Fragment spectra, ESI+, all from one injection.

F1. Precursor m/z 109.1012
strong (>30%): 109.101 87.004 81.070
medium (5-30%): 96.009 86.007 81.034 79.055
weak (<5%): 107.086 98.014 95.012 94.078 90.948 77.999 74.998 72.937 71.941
Neutral losses: C2H4 to 81.070. The ion is C8H13+. Retention time: 10.0 min.

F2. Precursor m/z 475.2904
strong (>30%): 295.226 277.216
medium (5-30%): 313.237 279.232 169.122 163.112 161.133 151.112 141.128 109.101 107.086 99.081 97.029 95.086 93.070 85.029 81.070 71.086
Neutral losses: C6H10O5 to 313.237, C6H12O6 to 295.226. Ion formula probably C24H43O9+. Estimated probability 0.76. Retention time: 9.6 min.

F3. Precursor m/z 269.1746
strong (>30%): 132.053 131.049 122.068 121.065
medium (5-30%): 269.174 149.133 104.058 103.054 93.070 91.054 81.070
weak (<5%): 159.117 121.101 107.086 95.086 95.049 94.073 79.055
The ion is C15H25O4+. A better scan would help confirm this. Estimated probability 0.97. Retention time: 10.1 min.

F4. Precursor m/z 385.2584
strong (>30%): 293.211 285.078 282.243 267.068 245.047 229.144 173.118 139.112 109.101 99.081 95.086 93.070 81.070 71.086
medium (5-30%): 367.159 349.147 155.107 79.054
The ion is C21H37O6+. Estimated probability 0.99. Retention time: 9.9 min.

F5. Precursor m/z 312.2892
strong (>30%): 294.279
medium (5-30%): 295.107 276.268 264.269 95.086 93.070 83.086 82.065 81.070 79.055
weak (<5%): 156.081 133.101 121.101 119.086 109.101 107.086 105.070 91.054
Neutral losses: H2O to 294.279. Tentatively the lipid SPB 19:2;O2 (C19H37NO2, [M+H]+). Estimated probability 0.83. Retention time: 10.0 min.

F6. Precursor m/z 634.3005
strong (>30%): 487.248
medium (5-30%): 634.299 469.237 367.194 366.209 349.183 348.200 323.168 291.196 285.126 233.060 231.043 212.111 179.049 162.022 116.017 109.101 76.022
Likely formula C28H47N3O11S ([M+H]+, ion C28H48N3O11S+). Likely class: Carboxylic acids and derivatives. Estimated probability 0.76. Retention time: 9.8 min.

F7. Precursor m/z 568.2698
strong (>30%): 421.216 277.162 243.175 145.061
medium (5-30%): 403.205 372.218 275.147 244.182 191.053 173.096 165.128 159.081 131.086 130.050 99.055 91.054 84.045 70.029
Low-mass fragments fit 165.128 C11H17O+, 145.061 C5H9N2O3+, 131.086 C10H11+, 130.050 C5H8NO3+, 99.055 C4H7N2O+, 91.054 C7H7+, 84.045 C4H6NO+, 70.029 C3H4NO+. Tentative formulas, best first: C27H42N3O8S+ (100% of fragment height). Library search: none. Retention time: 9.7 min.

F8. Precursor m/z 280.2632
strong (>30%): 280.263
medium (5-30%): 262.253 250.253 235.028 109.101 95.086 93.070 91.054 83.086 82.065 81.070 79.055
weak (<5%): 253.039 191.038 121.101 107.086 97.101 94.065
Neutral losses: H2O to 262.253, CH2O to 250.253. Tentatively the lipid SPB 18:2;O2 (C18H35NO2, [M+H-H2O]+). Estimated probability 0.60. Retention time: 10.0 min.

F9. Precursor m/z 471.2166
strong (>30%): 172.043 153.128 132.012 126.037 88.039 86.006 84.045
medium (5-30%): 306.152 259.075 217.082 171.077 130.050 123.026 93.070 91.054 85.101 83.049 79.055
Low-mass fragments fit 171.077 C7H11N2O3+, 153.128 C10H17O+, 130.050 C5H8NO3+, 93.070 C7H9+, 91.054 C7H7+, 88.039 C3H6NO2+, 84.045 C4H6NO+, 83.049 C5H7O+. Possible markers: 91.054 (benzyl or tropylium), 84.045 (glutamate or glutamine fragment). Tentative formulas, best first: C22H35N2O7S+ (97% of fragment height). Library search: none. Retention time: 10.0 min.

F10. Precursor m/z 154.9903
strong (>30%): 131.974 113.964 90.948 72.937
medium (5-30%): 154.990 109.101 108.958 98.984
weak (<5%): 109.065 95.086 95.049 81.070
Reads as inorganic or metal-containing ion. Estimated probability 0.80. Retention time: 10.2 min.

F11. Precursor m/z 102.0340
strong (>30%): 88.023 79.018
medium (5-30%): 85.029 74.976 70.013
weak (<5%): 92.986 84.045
No formula scored well. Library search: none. Retention time: 9.8 min.

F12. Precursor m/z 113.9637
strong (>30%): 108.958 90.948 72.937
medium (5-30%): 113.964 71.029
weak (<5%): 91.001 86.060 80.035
Probably not a sample metabolite as such: iron adduct ion, FeC2H4NO+. Estimated probability 0.97. Retention time: 10.0 min.

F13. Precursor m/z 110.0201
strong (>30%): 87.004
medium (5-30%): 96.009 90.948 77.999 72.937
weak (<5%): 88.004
Probably not a sample metabolite as such: magnesium adduct ion, MgC2H4N3O+. Estimated probability 0.92. Retention time: 10.2 min.

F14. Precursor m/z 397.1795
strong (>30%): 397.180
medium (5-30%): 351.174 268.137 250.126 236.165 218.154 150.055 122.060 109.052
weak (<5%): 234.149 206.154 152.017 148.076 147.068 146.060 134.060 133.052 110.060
Neutral losses: CH2O2 to 351.174, C5H7NO3 to 268.137. Tentative formulas, best first: C19H29N2O5S+ (100% of fragment height). If right, neutral C19H28N2O5S, [M+H]+. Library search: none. Retention time: 9.8 min.

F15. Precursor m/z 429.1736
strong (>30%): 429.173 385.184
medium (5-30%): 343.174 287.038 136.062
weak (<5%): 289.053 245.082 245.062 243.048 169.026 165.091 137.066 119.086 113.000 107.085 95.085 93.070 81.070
Neutral losses: CO2 to 385.184, C3H2O3 to 343.174. Likely formula C18H30O10 ([M+Na]+, ion C18H30NaO10+). A better scan would help confirm this. Estimated probability 0.78. Retention time: 10.0 min.

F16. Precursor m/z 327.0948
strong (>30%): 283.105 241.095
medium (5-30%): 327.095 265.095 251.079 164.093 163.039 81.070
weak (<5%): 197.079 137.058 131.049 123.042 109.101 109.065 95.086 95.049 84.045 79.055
Neutral losses: CO2 to 283.105, C3H2O3 to 241.095. Likely formula C15H16N2O5 ([M+Na]+, ion C15H16N2NaO5+). Estimated probability 0.80. Retention time: 10.1 min.
Possible structures for C15H16N2O5 [M+Na]+ (probability): 0.17 COC(=O)C(Cc1c[nH]c2ccccc12)NC(=O)CC(=O)O (in silico); 0.83 none of these

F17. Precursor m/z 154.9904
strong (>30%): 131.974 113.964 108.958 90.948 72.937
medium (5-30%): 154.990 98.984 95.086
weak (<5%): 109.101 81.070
Reads as inorganic or metal-containing ion. Estimated probability 0.80. Retention time: 9.7 min.

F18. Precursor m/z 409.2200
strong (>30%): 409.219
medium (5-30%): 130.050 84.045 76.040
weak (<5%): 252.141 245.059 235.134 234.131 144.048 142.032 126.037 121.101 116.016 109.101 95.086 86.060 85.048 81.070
Ion formula probably C20H34NaO7+. The call may need more than this one scan. Retention time: 10.1 min.

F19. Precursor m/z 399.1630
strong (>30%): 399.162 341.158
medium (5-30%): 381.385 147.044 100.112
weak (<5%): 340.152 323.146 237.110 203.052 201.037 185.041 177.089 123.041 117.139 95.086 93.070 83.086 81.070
Low-mass fragments fit 100.112 C6H14N+, 81.070 C6H9+. No formula scored well. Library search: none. Retention time: 9.7 min.

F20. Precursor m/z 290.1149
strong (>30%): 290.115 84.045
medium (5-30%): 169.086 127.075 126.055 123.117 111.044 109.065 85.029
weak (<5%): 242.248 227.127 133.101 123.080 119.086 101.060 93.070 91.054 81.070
Tentatively N-trans-cinnamoyltyramine, O=C(C=Cc1ccccc1)NCCc1ccc(O)cc1 (C17H17NO2, [M+Na]+). Likely class: Cinnamic acids and derivatives. This ion alone may not settle the call. Estimated probability 0.68. Retention time: 10.1 min.

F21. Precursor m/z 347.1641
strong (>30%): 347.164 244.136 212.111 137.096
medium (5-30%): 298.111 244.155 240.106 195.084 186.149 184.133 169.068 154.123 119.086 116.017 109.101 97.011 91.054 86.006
Low-mass fragments fit 137.096 C9H13O+, 119.086 C9H11+, 109.101 C8H13+, 91.054 C7H7+. Possible markers: 91.054 (benzyl or tropylium). Tentative formulas, best first: C15H27N2O5S+ (97% of fragment height). If right, neutral C15H26N2O5S, [M+H]+. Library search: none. Retention time: 9.9 min.

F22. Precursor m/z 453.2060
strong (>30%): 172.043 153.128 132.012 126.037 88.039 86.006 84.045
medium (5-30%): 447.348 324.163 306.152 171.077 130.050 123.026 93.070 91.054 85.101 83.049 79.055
Neutral losses: C5H7NO3 to 324.163. Low-mass fragments fit 171.077 C7H11N2O3+, 153.128 C10H17O+, 130.050 C5H8NO3+, 93.070 C7H9+, 91.054 C7H7+, 88.039 C3H6NO2+, 85.101 C6H13+, 84.045 C4H6NO+. Possible markers: 91.054 (benzyl or tropylium), 84.045 (glutamate or glutamine fragment). Tentative formulas, best first: C22H33N2O6S+ (97% of fragment height). If right, neutral C22H32N2O6S, [M+H]+. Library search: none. Retention time: 10.0 min.

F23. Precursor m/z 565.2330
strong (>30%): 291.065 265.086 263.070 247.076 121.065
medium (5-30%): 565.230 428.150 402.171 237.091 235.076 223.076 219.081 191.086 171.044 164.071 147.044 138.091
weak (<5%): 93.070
Tentatively O=C(C=Cc1ccc2c(c1)C(C(=O)NCCc1ccc(O)cc1)C(c1ccc(O)cc1)O2)NCCc1ccc(O)cc1 (C34H32N2O6, [M+H]+). Likely class: 2-arylbenzofuran flavonoids. Estimated probability 0.69. Retention time: 9.9 min.
Possible structures for C34H32N2O6 [M+H]+ (probability): 0.69 O=C(C=Cc1ccc2c(c1)C(C(=O)NCCc1ccc(O)cc1)C(c1ccc(O)cc1)O2)NCCc1ccc(O)cc1; 0.31 none of these

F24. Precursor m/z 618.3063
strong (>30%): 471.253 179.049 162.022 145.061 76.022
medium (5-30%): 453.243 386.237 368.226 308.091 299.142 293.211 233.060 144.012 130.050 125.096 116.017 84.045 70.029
Ion formula probably C28H48N3O10S+. Estimated probability 0.56. Retention time: 10.2 min.

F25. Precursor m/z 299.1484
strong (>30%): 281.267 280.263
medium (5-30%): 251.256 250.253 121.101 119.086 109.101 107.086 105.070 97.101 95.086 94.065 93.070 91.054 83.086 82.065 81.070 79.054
Ion formula probably C15H23O6+. A better scan would help confirm this. Some main peaks are unassigned, so the spectrum may be mixed. Retention time: 9.9 min.

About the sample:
Species: Solanum lycopersicum
Mass spectrometer: Q Exactive
Method: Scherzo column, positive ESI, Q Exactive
Extract: methanol-water (1:1)
Material: Mesocarp
Data set: Tomato Endophyte Positive Mode
